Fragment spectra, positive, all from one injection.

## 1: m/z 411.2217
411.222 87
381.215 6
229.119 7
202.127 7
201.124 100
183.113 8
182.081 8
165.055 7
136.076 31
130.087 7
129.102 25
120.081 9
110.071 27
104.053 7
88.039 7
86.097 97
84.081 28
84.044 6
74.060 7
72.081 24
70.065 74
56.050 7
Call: Ion formula probably C19H31N4O6+. Possibly formed in the source. Elutes at 2.3 min.
Peak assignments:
- 56.050: C3H6N+
- 70.065: C4H8N+
- 72.081: C4H10N+
- 74.060: C3H8NO+
- 84.044: C4H6NO+
- 84.081: C5H10N+
- 86.097: C5H12N+
- 88.039: C3H6NO2+
- 110.071: C5H8N3+
- 120.081: C8H10N+
- 129.102: C6H13N2O+
- 130.087: C6H12NO2+
- 136.076: C8H10NO+
- 165.055: C9H9O3+
- 182.081: C9H12NO3+
- 183.113: C9H15N2O2+
- 201.124: C9H17N2O3+
- 229.119: C10H17N2O4+ (C9H14N2O2 lost)
- 381.215: C18H29N4O5+ (CH2O lost)
- 411.222: C19H31N4O6+ (precursor)

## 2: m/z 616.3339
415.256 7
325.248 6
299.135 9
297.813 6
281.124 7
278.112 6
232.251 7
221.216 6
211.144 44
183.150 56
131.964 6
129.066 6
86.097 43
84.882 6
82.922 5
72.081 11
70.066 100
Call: Low-mass fragments fit 129.066 C5H9N2O2+, 86.097 C5H12N+, 72.081 C4H10N+, 70.066 C4H8N+. No confident formula. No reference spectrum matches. Elutes at 2.2 min.

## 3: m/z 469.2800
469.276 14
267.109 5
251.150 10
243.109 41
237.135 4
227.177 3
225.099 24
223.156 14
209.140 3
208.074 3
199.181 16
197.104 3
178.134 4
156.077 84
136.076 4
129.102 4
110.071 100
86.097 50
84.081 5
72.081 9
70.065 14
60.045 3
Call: Low-mass fragments fit 156.077 C6H10N3O2+, 110.071 C5H8N3+, 86.097 C5H12N+, 72.081 C4H10N+, 70.065 C4H8N+. No confident formula. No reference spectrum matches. Elutes at 0.5 min.

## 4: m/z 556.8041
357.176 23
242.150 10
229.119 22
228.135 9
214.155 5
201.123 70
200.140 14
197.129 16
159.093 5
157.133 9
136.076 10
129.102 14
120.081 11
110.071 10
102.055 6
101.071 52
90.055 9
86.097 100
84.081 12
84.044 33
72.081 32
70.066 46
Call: Low-mass fragments fit 136.076 C8H10NO+, 129.102 C6H13N2O+, 120.081 C8H10N+, 110.071 C5H8N3+, 102.055 C4H8NO2+, 101.071 C4H9N2O+, 90.055 C3H8NO2+, 86.097 C5H12N+, 84.081 C5H10N+, 84.044 C4H6NO+, 72.081 C4H10N+, 70.066 C4H8N+. No confident formula. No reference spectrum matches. Elutes at 2.7 min.

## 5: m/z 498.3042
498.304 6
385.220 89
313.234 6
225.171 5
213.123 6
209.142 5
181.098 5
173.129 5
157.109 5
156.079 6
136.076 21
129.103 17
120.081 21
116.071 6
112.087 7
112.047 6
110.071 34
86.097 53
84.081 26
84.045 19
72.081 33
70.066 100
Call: Low-mass fragments fit 136.076 C8H10NO+, 129.103 C6H13N2O+, 120.081 C8H10N+, 116.071 C5H10NO2+, 112.087 C5H10N3+, 110.071 C5H8N3+, 86.097 C5H12N+, 84.081 C5H10N+, 84.045 C4H6NO+, 72.081 C4H10N+, 70.066 C4H8N+. No confident formula. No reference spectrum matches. Elutes at 2.4 min.

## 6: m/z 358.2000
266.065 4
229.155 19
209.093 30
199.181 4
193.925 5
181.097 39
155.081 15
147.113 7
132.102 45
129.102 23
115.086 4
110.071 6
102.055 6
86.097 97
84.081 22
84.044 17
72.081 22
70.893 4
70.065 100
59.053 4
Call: Low-mass fragments fit 155.081 C7H11N2O2+, 147.113 C6H15N2O2+, 132.102 C6H14NO2+, 129.102 C6H13N2O+, 110.071 C5H8N3+, 102.055 C4H8NO2+, 86.097 C5H12N+, 84.081 C5H10N+, 84.044 C4H6NO+, 72.081 C4H10N+, 70.065 C4H8N+. No confident formula. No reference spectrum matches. Elutes at 1.1 min.

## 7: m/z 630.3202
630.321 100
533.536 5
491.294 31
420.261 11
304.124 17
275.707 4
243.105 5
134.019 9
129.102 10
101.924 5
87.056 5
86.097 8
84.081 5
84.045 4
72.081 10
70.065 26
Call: Ion formula probably C28H45N7NaO8+. Another ion of the same compound would help confirm this. Elutes at 2.2 min.
Peak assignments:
- 70.065: C4H8N+
- 72.081: C4H10N+
- 84.045: C4H6NO+
- 84.081: C5H10N+
- 86.097: C5H12N+
- 87.056: C3H7N2O+
- 129.102: C6H13N2O+
- 304.124: C8H19N5NaO6+
- 491.294: C22H40N6NaO5+ (C6H5NO3 lost)
- 630.321: C28H45N7NaO8+ (precursor)

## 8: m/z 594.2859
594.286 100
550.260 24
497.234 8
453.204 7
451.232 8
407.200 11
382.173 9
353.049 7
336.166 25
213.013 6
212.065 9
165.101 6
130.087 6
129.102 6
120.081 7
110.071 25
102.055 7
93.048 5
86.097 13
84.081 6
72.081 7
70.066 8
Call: Ion C24H41N7NaO9+, likely [M+Na]+ of C24H41N7O9; structure open. Elutes at 0.5 min.
Peak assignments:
- 70.066: C4H8N+
- 72.081: C4H10N+
- 84.081: C5H10N+
- 86.097: C5H12N+
- 102.055: C4H8NO2+
- 110.071: C5H8N3+
- 120.081: C8H10N+
- 129.102: C6H13N2O+
- 130.087: C6H12NO2+
- 382.173: C16H24N5O6+
- 407.200: C15H32N2NaO9+ (C9H9N5 lost)
- 497.234: C19H34N6NaO8+ (C5H7NO lost)
- 550.260: C22H37N7NaO8+ (C2H4O lost)
- 594.286: C24H41N7NaO9+ (precursor)

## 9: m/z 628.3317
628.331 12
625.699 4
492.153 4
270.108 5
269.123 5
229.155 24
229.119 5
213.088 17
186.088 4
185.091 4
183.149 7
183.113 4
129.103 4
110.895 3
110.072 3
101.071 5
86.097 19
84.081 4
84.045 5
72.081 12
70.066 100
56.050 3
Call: Ion C27H46N7O10+, likely [M+H]+ of C27H45N7O10; structure open. Likely class: Polypeptides. Elutes at 2.3 min.
Peak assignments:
- 70.066: C4H8N+
- 72.081: C4H10N+
- 84.045: C4H6NO+
- 86.097: C5H12N+
- 101.071: C4H9N2O+
- 129.103: C6H13N2O+
- 183.149: C10H19N2O+
- 186.088: C7H12N3O3+
- 229.119: C10H17N2O4+
- 229.155: C11H21N2O3+
- 269.123: C10H21O8+
- 270.108: C11H16N3O5+
- 628.331: C27H46N7O10+ (precursor)

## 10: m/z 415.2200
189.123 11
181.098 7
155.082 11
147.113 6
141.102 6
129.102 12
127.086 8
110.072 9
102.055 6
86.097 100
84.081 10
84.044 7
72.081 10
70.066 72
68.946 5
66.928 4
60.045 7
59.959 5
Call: Ion formula probably C18H31N4O7+. Elutes at 0.9 min.
Peak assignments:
- 60.045: C2H6NO+
- 70.066: C4H8N+
- 72.081: C4H10N+
- 84.044: C4H6NO+
- 84.081: C5H10N+
- 86.097: C5H12N+
- 102.055: C4H8NO2+
- 110.072: C5H8N3+
- 127.086: C6H11N2O+
- 129.102: C6H13N2O+
- 141.102: C7H13N2O+
- 147.113: C6H15N2O2+
- 155.082: C7H11N2O2+
- 181.098: C9H13N2O2+
- 189.123: C8H17N2O3+

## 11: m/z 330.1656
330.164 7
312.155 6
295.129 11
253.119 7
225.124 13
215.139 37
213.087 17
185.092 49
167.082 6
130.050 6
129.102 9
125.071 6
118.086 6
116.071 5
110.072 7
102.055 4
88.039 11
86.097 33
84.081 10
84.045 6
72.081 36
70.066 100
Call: [M+H]+ of C14H23N3O6; a weak lead is Asp-Pro-Val, CC(C)C(NC(=O)C1CCCN1C(=O)C(N)CC(=O)O)C(=O)O or something close to it. Likely class: Carboxylic acids and derivatives. Elutes at 0.5 min.
Peak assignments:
- 70.066: C4H8N+
- 72.081: C4H10N+
- 84.045: C4H6NO+
- 84.081: C5H10N+
- 86.097: C5H12N+
- 88.039: C3H6NO2+
- 102.055: C4H8NO2+
- 110.072: C5H8N3+
- 116.071: C5H10NO2+
- 118.086: C5H12NO2+
- 125.071: C6H9N2O+
- 129.102: C6H13N2O+
- 130.050: C5H8NO3+
- 167.082: C8H11N2O2+ (C6H13NO4 lost)
- 185.092: C8H13N2O3+ (C6H11NO3 lost)
- 213.087: C9H13N2O4+ (C5H11NO2 lost)
- 215.139: C10H19N2O3+ (C4H5NO3 lost)
- 225.124: C11H17N2O3+ (C3H7NO3 lost)
- 253.119: C12H17N2O4+ (C2H7NO2 lost)
- 295.129: C14H19N2O5+ (H2O + NH3 lost)
- 312.155: C14H22N3O5+ (H2O lost)
- 330.164: C14H24N3O6+ (precursor)
Chance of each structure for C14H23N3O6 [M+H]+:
- Asp-Pro-Val, CC(C)C(NC(=O)C1CCCN1C(=O)C(N)CC(=O)O)C(=O)O, p=0.65
- not listed, p=0.35

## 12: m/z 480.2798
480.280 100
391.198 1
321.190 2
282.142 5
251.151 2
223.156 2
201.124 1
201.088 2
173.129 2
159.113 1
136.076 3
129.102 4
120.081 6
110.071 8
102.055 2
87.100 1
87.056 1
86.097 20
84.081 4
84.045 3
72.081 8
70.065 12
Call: Low-mass fragments fit 173.129 C8H17N2O2+, 159.113 C7H15N2O2+, 136.076 C8H10NO+, 129.102 C6H13N2O+, 120.081 C8H10N+, 110.071 C5H8N3+, 102.055 C4H8NO2+, 87.056 C3H7N2O+, 86.097 C5H12N+, 84.081 C5H10N+, 84.045 C4H6NO+, 72.081 C4H10N+, 70.065 C4H8N+. No confident formula. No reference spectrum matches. Elutes at 2.6 min.

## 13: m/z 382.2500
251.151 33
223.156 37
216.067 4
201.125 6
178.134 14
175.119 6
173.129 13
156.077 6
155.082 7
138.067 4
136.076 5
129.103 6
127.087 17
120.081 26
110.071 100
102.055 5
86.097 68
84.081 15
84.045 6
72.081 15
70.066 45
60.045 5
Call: Low-mass fragments fit 173.129 C8H17N2O2+, 156.077 C6H10N3O2+, 155.082 C7H11N2O2+, 129.103 C6H13N2O+, 127.087 C6H11N2O+, 120.081 C8H10N+, 110.071 C5H8N3+, 86.097 C5H12N+, 84.081 C5H10N+, 84.045 C4H6NO+, 72.081 C4H10N+, 70.066 C4H8N+, 60.045 C2H6NO+. No confident formula. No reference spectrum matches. Elutes at 2.1 min.

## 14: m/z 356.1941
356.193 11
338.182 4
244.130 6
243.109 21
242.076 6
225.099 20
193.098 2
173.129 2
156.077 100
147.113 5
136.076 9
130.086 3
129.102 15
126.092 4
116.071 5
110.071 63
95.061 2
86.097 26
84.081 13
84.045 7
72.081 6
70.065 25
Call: [M+H]+ of C15H25N5O5; a weak lead is CC(C)CC(NC(=O)C(N)CO)C(=O)NC(Cc1cnc[nH]1)C(=O)O or something close to it. Elutes at 0.6 min.
Peak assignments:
- 70.065: C4H8N+
- 72.081: C4H10N+
- 84.045: C4H6NO+
- 84.081: C5H10N+
- 86.097: C5H12N+
- 110.071: C5H8N3+
- 116.071: C5H10NO2+
- 126.092: C7H12NO+
- 129.102: C6H13N2O+
- 136.076: C8H10NO+
- 147.113: C6H15N2O2+
- 156.077: C6H10N3O2+
- 225.099: C9H13N4O3+ (C6H13NO2 lost)
- 243.109: C9H15N4O4+ (C6H11NO lost)
- 244.130: C10H18N3O4+ (C5H8N2O lost)
- 338.182: C15H24N5O4+ (H2O lost)
- 356.193: C15H26N5O5+ (precursor)

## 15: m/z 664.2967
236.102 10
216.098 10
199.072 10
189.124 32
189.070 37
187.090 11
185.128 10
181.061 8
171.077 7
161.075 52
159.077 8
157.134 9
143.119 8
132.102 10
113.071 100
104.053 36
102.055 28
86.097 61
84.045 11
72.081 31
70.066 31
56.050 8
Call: Ion C26H46N7O11S+, likely [M+H]+ of C26H45N7O11S; structure open. Elutes at 2.5 min.
Peak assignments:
- 56.050: C3H6N+
- 70.066: C4H8N+
- 72.081: C4H10N+
- 84.045: C4H6NO+
- 86.097: C5H12N+
- 102.055: C4H8NO2+
- 104.053: C4H10NS+
- 113.071: C5H9N2O+
- 132.102: C6H14NO2+
- 143.119: C7H15N2O+
- 157.134: C8H17N2O+
- 159.077: C6H11N2O3+
- 161.075: C6H13N2OS+
- 171.077: C7H11N2O3+
- 181.061: C8H9N2O3+
- 185.128: C9H17N2O2+
- 187.090: C8H15N2OS+
- 189.124: C8H17N2O3+
- 199.072: C8H11N2O4+
- 216.098: C8H14N3O4+
- 236.102: C9H12N6O2+•

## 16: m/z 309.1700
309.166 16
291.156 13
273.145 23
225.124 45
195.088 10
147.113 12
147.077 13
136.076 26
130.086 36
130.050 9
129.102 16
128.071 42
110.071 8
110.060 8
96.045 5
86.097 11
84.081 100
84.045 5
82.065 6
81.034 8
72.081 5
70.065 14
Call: Low-mass fragments fit 147.113 C6H15N2O2+, 147.077 C5H11N2O3+, 136.076 C8H10NO+, 130.086 C6H12NO2+, 130.050 C5H8NO3+, 129.102 C6H13N2O+, 128.071 C6H10NO2+, 110.071 C5H8N3+, 110.060 C6H8NO+, 96.045 C5H6NO+, 86.097 C5H12N+, 84.081 C5H10N+, 82.065 C5H8N+, 81.034 C5H5O+, 72.081 C4H10N+, 70.065 C4H8N+. No confident formula. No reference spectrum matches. Elutes at 0.3 min.

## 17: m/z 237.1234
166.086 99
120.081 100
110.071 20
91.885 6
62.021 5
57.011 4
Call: Ion formula probably C12H17N2O3+. Elutes at 0.8 min.
Peak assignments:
- 120.081: C8H10N+ (C4H7NO3 lost)
- 166.086: C9H12NO2+ (C3H5NO lost)

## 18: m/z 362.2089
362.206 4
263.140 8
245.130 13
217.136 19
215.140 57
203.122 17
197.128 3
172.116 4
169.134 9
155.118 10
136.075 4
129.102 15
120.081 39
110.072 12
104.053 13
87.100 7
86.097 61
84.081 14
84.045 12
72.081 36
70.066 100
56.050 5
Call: Ion C19H28N3O4+, likely [M+H]+ of C19H27N3O4; structure open. Elutes at 2.7 min.
Peak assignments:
- 56.050: C3H6N+
- 70.066: C4H8N+
- 72.081: C4H10N+
- 84.045: C4H6NO+
- 84.081: C5H10N+
- 86.097: C5H12N+
- 110.072: C5H8N3+
- 120.081: C8H10N+
- 129.102: C6H13N2O+
- 155.118: C8H15N2O+
- 169.134: C9H17N2O+ (C10H11NO3 lost)
- 215.140: C10H19N2O3+ (C9H9NO lost)
- 362.206: C19H28N3O4+ (precursor)
Chance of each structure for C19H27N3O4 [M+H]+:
- Pro-Phe-Val, CC(C)C(NC(=O)C(Cc1ccccc1)NC(=O)C1CCCN1)C(=O)O, p=0.09
- Phe-Pro-Val, CC(C)C(NC(=O)C1CCCN1C(=O)C(N)Cc1ccccc1)C(=O)O, p=0.03
- not listed, p=0.88

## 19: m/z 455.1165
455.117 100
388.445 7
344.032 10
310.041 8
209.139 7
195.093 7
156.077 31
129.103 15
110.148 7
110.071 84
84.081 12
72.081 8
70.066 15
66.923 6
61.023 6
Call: Low-mass fragments fit 129.103 C6H13N2O+, 110.071 C5H8N3+, 84.081 C5H10N+, 72.081 C4H10N+, 70.066 C4H8N+. Formula candidates: C14H24N4O11P+ (74% of fragment height). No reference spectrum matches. Elutes at 0.3 min.

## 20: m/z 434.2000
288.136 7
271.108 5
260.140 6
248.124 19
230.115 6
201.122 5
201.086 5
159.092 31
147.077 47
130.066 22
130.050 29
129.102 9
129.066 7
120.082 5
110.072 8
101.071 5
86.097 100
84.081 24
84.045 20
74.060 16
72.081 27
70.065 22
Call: Ion formula probably C18H29N5NaO6+. Another ion of the same compound would help confirm this. Elutes at 0.6 min.
Peak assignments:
- 70.065: C4H8N+
- 72.081: C4H10N+
- 74.060: C3H8NO+
- 84.045: C4H6NO+
- 84.081: C5H10N+
- 86.097: C5H12N+
- 101.071: C4H9N2O+
- 110.072: C5H8N3+
- 120.082: C8H10N+
- 129.066: C5H9N2O2+
- 129.102: C6H13N2O+
- 130.050: C5H8NO3+
- 130.066: C9H8N+
- 147.077: C5H11N2O3+
- 159.092: C10H11N2+
- 201.086: C8H13N2O4+
- 201.122: C7H18N2NaO3+
- 230.115: C12H17NNaO2+
- 248.124: C9H18N3O5+ (C9H11N2NaO lost)
- 260.140: C14H18N3O2+ (C4H11N2NaO4 lost)
- 271.108: C15H15N2O3+ (C3H14N3NaO3 lost)

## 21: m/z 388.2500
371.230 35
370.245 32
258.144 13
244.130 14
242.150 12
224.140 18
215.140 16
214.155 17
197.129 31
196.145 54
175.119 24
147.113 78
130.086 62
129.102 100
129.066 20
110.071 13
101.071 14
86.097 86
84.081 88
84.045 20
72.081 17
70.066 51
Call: Low-mass fragments fit 147.113 C6H15N2O2+, 130.086 C6H12NO2+, 129.102 C6H13N2O+, 129.066 C5H9N2O2+, 110.071 C5H8N3+, 101.071 C4H9N2O+, 86.097 C5H12N+, 84.081 C5H10N+, 84.045 C4H6NO+, 72.081 C4H10N+, 70.066 C4H8N+. No confident formula. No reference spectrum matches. Elutes at 0.3 min.

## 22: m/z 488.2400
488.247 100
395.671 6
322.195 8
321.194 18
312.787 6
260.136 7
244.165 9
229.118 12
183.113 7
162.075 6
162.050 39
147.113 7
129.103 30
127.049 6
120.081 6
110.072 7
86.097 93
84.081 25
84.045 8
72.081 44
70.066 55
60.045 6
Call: Low-mass fragments fit 147.113 C6H15N2O2+, 129.103 C6H13N2O+, 120.081 C8H10N+, 110.072 C5H8N3+, 86.097 C5H12N+, 84.081 C5H10N+, 84.045 C4H6NO+, 72.081 C4H10N+, 70.066 C4H8N+, 60.045 C2H6NO+. No confident formula. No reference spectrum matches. Elutes at 2.1 min.

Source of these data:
Sample origin: Mus musculus
Instrument: Q Exactive
Study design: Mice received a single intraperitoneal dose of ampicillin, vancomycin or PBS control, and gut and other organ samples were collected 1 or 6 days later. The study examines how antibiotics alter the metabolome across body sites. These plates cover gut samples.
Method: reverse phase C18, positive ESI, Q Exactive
Extract: methanol-water (1:1)
Title: ABX 3D Mouse Plates 1-16
